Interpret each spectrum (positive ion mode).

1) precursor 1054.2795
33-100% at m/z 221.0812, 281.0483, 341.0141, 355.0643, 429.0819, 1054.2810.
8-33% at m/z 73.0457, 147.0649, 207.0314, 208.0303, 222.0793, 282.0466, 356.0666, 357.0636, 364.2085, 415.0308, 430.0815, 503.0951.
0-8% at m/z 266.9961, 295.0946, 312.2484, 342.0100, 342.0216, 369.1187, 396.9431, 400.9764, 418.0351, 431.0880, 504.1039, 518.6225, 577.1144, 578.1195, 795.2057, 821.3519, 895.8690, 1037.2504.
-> Reads as siloxane background ion. Confidence 0.95. It comes off at 333 s. CE 15.

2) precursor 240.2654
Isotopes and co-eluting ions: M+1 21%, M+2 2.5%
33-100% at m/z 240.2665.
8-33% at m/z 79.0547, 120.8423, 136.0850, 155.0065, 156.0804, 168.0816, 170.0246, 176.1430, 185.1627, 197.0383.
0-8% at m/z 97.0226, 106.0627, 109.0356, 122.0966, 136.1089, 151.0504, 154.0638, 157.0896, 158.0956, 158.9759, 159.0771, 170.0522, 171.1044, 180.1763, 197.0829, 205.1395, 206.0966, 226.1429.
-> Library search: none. No confident formula. It comes off at 349 s. CE 15.

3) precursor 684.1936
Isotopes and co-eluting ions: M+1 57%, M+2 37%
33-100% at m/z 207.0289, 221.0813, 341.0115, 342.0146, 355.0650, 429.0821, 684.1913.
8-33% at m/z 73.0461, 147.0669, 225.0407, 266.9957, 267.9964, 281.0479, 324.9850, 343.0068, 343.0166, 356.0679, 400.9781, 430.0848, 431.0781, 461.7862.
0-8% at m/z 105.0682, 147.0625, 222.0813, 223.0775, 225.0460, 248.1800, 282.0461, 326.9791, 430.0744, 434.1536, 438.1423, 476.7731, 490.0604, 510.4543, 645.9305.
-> Reads as siloxane background ion. A better scan would help confirm this. Confidence 0.90. It comes off at 364 s. CE 15.

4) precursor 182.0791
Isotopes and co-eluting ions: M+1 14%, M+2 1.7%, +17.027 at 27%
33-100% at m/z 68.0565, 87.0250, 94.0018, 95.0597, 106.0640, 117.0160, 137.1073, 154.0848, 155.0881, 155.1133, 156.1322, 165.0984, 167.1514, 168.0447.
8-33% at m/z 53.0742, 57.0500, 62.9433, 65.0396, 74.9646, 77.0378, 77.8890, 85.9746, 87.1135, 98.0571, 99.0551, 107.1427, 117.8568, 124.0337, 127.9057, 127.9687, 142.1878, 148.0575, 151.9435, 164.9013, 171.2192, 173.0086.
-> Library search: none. No confident formula. Losses from the precursor: CO to 154.0848. It comes off at 381 s. CE 15.

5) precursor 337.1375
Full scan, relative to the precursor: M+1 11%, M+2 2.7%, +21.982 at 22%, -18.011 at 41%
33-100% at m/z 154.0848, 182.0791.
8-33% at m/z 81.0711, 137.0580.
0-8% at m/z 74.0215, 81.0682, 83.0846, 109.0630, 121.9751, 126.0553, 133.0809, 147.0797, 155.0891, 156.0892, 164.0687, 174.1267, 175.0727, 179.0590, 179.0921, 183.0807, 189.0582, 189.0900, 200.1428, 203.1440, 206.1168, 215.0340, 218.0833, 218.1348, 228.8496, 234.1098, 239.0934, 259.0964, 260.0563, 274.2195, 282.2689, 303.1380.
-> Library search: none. No confident formula. Small ions: 83.0846 C6H11+, 81.0711 C6H9+. It comes off at 373 s. CE 15.

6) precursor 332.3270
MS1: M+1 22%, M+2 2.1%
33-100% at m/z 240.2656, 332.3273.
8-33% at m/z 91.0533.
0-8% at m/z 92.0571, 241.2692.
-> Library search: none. Tentative formulas, best first: C23H42N+ (score 0.21, explains 72%). It comes off at 324 s. CE 15.

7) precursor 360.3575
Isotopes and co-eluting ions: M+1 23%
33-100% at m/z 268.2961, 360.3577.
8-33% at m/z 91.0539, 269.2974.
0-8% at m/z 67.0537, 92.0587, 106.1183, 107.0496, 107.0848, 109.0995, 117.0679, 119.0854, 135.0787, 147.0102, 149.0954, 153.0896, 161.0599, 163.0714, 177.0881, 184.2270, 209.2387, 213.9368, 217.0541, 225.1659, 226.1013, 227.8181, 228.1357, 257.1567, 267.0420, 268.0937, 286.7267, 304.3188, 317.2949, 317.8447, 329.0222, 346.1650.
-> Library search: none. Tentative formulas, best first: C25H46N+ (score 0.20, explains 43%). It comes off at 375 s. CE 15.

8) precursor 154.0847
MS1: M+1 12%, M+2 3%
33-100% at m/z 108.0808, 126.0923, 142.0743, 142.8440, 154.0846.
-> Best ion formula, uncertain: C8H12NO2+. Confidence 0.62. It comes off at 379 s. CE 15.

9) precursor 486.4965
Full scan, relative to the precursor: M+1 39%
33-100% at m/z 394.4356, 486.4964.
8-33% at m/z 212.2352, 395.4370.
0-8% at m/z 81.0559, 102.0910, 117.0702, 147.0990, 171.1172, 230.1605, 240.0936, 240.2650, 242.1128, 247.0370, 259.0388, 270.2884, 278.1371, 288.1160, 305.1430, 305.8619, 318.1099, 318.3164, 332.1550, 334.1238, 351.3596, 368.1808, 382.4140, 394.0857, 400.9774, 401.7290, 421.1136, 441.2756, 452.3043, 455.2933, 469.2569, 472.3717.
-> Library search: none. Tentative formulas, best first: C34H64N+ (score 0.16, explains 41%). It comes off at 360 s. CE 15.

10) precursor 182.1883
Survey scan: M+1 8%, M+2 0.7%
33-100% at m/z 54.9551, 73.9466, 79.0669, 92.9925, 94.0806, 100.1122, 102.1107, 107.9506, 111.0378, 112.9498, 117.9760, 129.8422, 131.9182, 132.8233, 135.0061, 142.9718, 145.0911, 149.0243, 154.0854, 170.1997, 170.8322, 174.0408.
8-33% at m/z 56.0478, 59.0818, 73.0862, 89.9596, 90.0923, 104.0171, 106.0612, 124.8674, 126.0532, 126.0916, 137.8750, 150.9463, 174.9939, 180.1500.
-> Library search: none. No confident formula. Small ions: 100.1122 C6H14N+, 56.0478 C3H6N+. It comes off at 326 s. CE 15.

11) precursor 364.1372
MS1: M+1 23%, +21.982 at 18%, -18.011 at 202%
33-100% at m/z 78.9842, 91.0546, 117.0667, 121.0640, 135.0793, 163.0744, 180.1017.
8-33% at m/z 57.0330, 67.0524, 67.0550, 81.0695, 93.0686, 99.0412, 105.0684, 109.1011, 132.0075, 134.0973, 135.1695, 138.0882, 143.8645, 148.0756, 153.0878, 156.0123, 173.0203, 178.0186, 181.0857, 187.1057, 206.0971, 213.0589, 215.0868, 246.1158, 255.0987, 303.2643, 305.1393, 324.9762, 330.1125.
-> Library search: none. No confident formula. Small ions: 67.0550 C5H7+, 57.0330 C3H5O+. It comes off at 366 s. CE 15.

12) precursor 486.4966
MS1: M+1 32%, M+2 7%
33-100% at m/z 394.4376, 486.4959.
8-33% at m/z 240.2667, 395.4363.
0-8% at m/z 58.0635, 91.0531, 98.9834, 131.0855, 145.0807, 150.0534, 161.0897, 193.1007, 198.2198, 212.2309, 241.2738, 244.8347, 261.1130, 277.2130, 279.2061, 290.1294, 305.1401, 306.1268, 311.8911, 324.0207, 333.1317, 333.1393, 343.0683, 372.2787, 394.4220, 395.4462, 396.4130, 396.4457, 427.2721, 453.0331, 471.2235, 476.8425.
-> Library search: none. No confident formula. Losses from the precursor: C3H9NO2 to 395.4363. Small ions: 161.0897 C6H13N2O3+, 58.0635 C3H8N+. It comes off at 381 s. CE 15.

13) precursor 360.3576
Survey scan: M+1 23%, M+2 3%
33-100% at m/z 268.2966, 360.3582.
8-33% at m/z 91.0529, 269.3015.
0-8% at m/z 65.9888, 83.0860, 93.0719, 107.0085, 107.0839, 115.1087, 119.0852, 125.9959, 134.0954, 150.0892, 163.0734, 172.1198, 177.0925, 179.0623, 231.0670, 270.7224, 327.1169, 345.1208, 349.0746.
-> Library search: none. Tentative formulas, best first: C25H46N+ (score 0.22, explains 46%). It comes off at 319 s. CE 15.

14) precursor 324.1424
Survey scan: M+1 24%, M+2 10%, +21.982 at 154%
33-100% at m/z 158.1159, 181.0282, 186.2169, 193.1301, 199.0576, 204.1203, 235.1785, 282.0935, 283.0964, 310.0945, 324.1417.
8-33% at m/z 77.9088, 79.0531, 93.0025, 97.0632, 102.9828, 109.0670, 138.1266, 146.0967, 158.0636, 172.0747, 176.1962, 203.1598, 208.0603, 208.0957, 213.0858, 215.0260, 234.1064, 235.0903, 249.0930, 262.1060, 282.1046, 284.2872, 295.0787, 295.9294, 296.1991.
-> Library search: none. No confident formula. Losses from the precursor: C3H6 to 282.0935. It comes off at 328 s. CE 15.

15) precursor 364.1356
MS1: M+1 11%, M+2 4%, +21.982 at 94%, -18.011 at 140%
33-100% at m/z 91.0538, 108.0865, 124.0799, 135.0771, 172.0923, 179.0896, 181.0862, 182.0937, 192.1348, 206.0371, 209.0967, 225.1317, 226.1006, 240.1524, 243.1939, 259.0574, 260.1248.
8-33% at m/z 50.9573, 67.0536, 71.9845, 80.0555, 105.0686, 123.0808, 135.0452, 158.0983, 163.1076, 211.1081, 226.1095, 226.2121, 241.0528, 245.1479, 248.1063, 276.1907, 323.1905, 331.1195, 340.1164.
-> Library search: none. No confident formula. It comes off at 340 s. CE 15.

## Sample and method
MS platform: Waters SYNAPT G2-S
